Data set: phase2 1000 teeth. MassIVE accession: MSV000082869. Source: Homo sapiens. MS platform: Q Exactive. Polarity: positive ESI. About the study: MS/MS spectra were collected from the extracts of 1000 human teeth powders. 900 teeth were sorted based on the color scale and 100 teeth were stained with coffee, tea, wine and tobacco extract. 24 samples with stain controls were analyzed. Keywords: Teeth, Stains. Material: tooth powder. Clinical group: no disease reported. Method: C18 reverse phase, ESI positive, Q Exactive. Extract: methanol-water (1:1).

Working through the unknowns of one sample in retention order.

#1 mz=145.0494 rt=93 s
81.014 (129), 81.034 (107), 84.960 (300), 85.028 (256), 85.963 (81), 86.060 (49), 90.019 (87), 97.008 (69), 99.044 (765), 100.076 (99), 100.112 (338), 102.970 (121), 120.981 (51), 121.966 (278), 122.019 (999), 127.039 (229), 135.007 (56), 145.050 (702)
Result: Losses from the precursor: H2O to 127.039, CH2O2 to 99.044, C2H4O2 to 85.028, CH2O2 + H2O to 81.034. Composition C6H9O4+; not identified further. Some main peaks are unassigned, so the spectrum may be mixed.

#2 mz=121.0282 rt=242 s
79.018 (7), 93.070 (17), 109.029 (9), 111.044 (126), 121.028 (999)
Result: Ion formula probably C7H5O2+.

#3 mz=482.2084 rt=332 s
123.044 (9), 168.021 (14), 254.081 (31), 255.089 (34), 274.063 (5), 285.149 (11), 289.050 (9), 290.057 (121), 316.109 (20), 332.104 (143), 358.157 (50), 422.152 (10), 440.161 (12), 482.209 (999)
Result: Formula candidates: C27H33NO5P+ (100% of fragment height).

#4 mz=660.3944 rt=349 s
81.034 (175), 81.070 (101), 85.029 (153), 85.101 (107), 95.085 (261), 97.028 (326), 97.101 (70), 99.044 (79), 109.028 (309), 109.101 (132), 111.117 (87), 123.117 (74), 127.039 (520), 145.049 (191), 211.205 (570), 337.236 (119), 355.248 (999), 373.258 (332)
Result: Peaks explained: 355.248 C20H35O5+, 211.205 C14H27O+, 127.039 C6H7O3+. Ion formula probably C33H58NO12+. Confidence 0.72.

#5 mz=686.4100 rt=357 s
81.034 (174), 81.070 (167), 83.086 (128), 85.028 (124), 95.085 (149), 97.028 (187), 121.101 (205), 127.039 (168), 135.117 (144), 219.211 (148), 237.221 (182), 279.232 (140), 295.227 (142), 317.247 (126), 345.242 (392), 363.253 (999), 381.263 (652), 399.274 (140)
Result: Fragment formulas: 381.263 C22H37O5+, 363.253 C22H35O4+. Ion formula probably C35H60NO12+. Confidence 0.59.

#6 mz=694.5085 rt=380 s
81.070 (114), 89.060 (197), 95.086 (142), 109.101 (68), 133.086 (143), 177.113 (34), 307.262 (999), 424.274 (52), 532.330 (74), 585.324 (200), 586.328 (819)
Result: C36H72NO11+; most likely C36H68O11 as [M+NH4]+. No structure assigned. Likely class: Fatty Acyls. Confidence 0.87.
Possible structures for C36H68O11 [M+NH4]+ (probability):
- CCCCCC=CCC=CCCCCCCCC(=O)OCCOCCOCCOCCOCCOCCOCCOCCOCCO (in silico) (22%)
- not listed (78%)
